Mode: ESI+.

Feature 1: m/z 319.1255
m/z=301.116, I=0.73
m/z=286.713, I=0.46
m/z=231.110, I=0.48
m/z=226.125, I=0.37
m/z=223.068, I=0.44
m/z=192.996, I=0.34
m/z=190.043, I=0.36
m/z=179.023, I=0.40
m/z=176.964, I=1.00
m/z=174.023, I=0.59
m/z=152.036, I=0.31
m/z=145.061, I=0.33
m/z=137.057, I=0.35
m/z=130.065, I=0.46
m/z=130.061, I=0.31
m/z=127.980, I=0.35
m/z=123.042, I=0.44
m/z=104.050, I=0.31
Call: Mass differences fit H2O to 301.116. Composition C14H20N2NaO5+; not identified further. A better scan would help confirm this. RT 2.4 min. Collision energy 15.

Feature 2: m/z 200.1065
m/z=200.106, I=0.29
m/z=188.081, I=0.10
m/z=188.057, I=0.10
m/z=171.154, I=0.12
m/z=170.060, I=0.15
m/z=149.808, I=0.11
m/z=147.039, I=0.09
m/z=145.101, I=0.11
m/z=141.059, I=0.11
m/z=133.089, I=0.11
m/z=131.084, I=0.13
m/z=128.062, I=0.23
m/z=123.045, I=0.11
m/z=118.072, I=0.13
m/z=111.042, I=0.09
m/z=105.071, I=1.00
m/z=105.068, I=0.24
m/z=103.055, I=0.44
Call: Ion formula probably C13H14NO+. RT 2.5 min. Collision energy 15.

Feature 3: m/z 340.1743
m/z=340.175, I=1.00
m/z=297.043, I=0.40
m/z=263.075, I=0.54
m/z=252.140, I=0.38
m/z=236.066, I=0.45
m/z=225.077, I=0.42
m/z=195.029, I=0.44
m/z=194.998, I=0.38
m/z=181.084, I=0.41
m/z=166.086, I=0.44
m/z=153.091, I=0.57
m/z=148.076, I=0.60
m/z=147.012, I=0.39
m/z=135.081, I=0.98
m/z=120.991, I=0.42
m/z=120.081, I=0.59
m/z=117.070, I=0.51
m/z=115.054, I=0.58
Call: Ion formula probably C17H26NO6+. A better scan would help confirm this. RT 2.5 min. Collision energy 15.

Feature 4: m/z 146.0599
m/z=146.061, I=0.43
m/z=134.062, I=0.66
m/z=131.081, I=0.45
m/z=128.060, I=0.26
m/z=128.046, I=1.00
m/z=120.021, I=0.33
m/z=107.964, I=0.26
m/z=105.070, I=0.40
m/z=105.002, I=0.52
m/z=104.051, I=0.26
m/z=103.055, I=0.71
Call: Mass differences fit HNCO to 103.055. Ion formula probably C9H8NO+. RT 2.6 min. Collision energy 15.

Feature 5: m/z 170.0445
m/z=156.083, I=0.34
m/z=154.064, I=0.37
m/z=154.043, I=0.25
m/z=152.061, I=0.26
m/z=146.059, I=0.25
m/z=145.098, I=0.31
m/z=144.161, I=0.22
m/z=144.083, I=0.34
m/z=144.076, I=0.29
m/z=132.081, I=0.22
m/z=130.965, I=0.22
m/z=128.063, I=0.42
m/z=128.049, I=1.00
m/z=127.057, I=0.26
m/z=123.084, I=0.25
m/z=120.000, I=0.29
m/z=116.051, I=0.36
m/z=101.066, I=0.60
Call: Ion formula probably C7H8NO4+. A better scan would help confirm this. Some main peaks are unassigned, so the spectrum may be mixed. RT 2.6 min. Collision energy 15.

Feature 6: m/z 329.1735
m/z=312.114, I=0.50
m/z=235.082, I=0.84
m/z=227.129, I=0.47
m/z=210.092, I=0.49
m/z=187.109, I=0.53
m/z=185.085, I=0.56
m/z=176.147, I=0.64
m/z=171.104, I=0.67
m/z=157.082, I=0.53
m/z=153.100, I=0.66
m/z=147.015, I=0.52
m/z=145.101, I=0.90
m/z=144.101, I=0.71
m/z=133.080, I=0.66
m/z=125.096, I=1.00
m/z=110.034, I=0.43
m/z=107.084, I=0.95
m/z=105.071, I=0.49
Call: Ion formula probably C20H25O4+. Some main peaks are unassigned, so the spectrum may be mixed. RT 2.6 min. Collision energy 15.

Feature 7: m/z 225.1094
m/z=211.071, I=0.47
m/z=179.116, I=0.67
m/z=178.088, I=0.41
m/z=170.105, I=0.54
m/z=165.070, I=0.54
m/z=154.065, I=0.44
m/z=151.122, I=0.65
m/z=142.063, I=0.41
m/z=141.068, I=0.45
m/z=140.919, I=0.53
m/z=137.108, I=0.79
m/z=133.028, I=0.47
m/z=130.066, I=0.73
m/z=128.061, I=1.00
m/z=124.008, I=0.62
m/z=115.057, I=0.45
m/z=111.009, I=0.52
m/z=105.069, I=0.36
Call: No annotation. RT 2.7 min. Collision energy 15.

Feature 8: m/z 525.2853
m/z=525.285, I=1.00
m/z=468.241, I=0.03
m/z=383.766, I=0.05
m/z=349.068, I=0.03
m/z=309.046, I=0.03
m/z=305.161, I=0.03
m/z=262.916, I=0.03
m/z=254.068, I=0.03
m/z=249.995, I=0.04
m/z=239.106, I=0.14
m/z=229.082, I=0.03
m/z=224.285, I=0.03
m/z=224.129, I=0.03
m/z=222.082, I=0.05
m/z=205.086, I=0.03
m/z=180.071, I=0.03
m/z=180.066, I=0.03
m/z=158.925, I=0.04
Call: Ion formula probably C22H46NaO12+. Another ion of the same compound would help confirm this. RT 2.7 min. Collision energy 15.

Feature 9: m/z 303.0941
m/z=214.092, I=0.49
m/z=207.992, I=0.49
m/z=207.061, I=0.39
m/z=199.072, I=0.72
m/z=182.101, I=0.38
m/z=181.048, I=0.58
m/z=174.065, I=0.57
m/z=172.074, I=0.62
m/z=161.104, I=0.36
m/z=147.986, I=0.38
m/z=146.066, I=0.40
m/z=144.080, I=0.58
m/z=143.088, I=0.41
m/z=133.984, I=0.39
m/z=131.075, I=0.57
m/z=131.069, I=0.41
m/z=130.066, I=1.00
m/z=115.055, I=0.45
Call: By mass alone: 130.066 C9H8N+, 115.055 C9H7+. Often a marker: 130.066 (indole methylene); isomers are possible. RT 2.7 min. Collision energy 15.

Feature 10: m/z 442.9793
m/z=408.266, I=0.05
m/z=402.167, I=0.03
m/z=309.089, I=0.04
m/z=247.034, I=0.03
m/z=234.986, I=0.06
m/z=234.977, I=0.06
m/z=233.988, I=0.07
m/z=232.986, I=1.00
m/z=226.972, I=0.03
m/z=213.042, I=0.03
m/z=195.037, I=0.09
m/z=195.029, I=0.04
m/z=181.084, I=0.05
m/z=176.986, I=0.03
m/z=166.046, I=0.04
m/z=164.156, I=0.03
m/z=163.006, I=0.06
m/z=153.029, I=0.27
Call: Reads as inorganic or metal-containing ion. RT 2.8 min. Collision energy 15.

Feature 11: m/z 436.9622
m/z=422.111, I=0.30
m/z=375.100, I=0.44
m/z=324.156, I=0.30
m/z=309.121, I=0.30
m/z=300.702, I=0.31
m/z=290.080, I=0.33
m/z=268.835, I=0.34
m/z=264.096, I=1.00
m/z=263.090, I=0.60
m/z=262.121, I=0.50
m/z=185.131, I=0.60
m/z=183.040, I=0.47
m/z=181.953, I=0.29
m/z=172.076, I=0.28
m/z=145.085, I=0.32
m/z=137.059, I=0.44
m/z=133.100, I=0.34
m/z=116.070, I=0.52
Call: By mass alone: 116.070 C5H10NO2+. RT 2.8 min. Collision energy 15.

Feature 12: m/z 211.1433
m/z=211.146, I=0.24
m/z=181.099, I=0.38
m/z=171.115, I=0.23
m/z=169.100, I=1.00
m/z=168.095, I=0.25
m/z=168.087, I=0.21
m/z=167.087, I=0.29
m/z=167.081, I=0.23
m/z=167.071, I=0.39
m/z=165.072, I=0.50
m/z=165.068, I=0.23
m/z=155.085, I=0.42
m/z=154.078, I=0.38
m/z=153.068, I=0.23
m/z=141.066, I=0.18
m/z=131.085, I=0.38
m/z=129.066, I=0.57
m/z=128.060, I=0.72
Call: Ion formula probably C11H19N2O2+. A better scan would help confirm this. Some main peaks are unassigned, so the spectrum may be mixed. RT 2.9 min. Collision energy 15.

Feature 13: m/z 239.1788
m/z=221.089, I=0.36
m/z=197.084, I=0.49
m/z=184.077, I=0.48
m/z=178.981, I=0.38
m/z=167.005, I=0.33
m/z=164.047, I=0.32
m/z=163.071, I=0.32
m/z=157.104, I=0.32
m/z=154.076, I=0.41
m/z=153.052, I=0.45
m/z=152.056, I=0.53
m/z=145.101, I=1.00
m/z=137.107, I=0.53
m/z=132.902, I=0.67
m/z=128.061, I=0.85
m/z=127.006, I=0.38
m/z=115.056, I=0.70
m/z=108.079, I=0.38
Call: By mass alone: 115.056 C9H7+. RT 3.0 min. Collision energy 15.

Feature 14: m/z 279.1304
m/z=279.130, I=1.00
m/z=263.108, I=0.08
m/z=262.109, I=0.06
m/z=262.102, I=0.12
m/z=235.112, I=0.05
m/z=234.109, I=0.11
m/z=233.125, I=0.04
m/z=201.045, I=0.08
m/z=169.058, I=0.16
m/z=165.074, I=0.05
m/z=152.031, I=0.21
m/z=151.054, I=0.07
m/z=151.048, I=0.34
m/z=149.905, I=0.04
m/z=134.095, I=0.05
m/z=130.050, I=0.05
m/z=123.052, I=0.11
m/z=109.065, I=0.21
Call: Mass differences fit CH3NO to 234.109, CH2O2 to 233.125. Ion formula probably C12H20N2NaO4+. Another ion of the same compound would help confirm this. RT 3.0 min. Collision energy 15.

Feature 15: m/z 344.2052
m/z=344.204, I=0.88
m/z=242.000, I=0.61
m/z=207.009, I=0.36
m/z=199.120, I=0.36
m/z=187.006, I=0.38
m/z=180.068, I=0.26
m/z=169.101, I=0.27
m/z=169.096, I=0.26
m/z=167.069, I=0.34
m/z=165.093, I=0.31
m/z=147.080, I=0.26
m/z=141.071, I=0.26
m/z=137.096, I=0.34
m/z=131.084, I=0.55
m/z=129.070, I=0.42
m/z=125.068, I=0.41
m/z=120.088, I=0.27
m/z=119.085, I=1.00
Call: Ion formula probably C17H30NO6+. A better scan would help confirm this. RT 3.1 min. Collision energy 15.

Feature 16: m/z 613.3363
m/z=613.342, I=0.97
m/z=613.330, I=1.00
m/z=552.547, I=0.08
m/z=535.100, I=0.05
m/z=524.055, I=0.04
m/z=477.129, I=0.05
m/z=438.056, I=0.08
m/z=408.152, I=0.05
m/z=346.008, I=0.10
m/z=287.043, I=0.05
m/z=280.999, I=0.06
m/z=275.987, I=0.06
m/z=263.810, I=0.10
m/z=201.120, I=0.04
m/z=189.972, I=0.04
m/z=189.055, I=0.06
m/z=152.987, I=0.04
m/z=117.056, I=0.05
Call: Ion formula probably C26H54NaO14+. Another ion of the same compound would help confirm this. RT 3.1 min. Collision energy 15.

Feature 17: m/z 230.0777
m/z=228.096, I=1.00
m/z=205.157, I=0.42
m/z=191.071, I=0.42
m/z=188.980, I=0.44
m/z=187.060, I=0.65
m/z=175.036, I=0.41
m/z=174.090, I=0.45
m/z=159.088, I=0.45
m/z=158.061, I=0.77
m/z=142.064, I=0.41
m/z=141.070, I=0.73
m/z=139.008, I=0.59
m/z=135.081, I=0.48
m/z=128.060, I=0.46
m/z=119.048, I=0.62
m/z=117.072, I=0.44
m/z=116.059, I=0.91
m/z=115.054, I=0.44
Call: By mass alone: 115.054 C9H7+. The spectrum may be mixed. RT 3.2 min. Collision energy 15.

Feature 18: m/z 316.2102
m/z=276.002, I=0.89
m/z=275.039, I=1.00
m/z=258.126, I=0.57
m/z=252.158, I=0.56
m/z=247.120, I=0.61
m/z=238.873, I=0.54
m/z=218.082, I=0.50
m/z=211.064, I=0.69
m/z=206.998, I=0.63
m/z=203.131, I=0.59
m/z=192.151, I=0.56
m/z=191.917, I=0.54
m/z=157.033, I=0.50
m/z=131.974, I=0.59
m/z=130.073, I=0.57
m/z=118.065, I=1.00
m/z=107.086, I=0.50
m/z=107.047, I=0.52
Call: Ion formula probably C16H30NO5+. A better scan would help confirm this. Some main peaks are unassigned, so the spectrum may be mixed. RT 3.2 min. Collision energy 15.

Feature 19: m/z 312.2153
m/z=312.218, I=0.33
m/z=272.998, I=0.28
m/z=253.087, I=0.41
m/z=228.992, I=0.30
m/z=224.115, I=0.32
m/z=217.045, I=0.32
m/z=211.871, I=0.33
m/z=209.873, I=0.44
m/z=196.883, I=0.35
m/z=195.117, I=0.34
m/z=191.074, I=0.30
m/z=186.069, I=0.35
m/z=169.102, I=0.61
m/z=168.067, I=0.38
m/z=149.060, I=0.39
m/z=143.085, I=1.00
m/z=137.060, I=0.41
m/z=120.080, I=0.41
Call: Ion formula probably C17H30NO4+. A better scan would help confirm this. Some main peaks are unassigned, so the spectrum may be mixed. RT 3.2 min. Collision energy 15.

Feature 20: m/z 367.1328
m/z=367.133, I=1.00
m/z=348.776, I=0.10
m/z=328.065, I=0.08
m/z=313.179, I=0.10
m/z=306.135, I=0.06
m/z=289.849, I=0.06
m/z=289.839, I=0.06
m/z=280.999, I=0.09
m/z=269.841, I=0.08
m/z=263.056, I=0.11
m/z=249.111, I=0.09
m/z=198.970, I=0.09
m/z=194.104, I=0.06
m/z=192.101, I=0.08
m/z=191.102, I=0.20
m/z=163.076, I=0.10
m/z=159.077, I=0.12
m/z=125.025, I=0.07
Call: Mass differences fit C6H8O6 to 191.102. RT 3.2 min. Collision energy 15.

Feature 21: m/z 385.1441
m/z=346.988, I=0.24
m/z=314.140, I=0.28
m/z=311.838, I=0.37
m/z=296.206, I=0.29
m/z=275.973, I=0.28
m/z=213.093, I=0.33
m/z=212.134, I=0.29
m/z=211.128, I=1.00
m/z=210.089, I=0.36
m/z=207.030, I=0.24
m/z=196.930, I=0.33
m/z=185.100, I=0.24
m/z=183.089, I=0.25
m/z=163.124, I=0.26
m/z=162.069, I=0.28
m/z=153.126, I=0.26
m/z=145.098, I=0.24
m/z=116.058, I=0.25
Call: Composition C16H26NaO9+; not identified further. A better scan would help confirm this. Some main peaks are unassigned, so the spectrum may be mixed. RT 3.3 min. Collision energy 15.

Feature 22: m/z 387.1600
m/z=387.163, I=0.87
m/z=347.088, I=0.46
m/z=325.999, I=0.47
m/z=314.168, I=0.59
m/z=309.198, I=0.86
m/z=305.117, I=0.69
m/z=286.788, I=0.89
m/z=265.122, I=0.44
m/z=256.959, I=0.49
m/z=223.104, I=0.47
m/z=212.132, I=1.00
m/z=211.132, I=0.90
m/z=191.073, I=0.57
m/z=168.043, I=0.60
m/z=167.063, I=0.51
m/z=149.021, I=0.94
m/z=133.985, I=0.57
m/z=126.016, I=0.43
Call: Composition C16H28NaO9+; not identified further. A better scan would help confirm this. Some main peaks are unassigned, so the spectrum may be mixed. RT 3.4 min. Collision energy 15.

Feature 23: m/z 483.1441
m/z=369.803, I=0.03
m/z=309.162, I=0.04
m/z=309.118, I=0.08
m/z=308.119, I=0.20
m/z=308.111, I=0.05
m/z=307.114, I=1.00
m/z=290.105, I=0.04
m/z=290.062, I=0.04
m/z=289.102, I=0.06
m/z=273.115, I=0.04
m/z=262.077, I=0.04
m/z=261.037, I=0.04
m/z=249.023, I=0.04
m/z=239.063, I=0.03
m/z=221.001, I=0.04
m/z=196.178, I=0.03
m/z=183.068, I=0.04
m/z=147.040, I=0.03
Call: Mass differences fit C6H8O6 to 307.114. Ion formula probably C20H28NaO12+. A better scan would help confirm this. RT 3.4 min. Collision energy 15.

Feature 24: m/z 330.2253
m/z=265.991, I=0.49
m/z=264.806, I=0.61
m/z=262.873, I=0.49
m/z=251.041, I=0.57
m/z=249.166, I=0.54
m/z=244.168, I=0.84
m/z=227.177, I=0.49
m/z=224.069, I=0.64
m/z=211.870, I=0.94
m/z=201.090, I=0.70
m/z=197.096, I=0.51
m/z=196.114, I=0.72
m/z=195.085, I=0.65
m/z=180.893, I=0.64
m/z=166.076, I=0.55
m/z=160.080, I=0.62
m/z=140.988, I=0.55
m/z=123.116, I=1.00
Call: Ion formula probably C17H32NO5+. A better scan would help confirm this. Some main peaks are unassigned, so the spectrum may be mixed. RT 3.4 min. Collision energy 15.

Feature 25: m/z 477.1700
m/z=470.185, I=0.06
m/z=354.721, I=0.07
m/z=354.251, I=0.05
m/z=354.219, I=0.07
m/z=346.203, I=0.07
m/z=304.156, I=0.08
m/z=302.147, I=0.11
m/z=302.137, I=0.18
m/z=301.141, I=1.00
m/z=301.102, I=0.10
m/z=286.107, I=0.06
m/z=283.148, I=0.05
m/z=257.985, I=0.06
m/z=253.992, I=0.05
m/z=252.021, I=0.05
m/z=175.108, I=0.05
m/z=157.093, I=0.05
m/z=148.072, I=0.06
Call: Mass differences fit C6H8O6 to 301.141. Tentatively alpha-CEHC glucuronide, Cc1c(C)c2c(c(C)c1OC1OC(C(=O)O)C(O)C(O)C1O)CCC(C)(CCC(=O)O)O2 or a related isomer (C22H30O10, [M+Na]+). A better scan would help confirm this. RT 3.5 min. Collision energy 15.
Candidates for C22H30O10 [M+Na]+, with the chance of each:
  alpha-CEHC glucuronide, Cc1c(C)c2c(c(C)c1OC1OC(C(=O)O)C(O)C(O)C1O)CCC(C)(CCC(=O)O)O2 24%
  other 76%

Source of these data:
MS platform: Waters SYNAPT G2-S
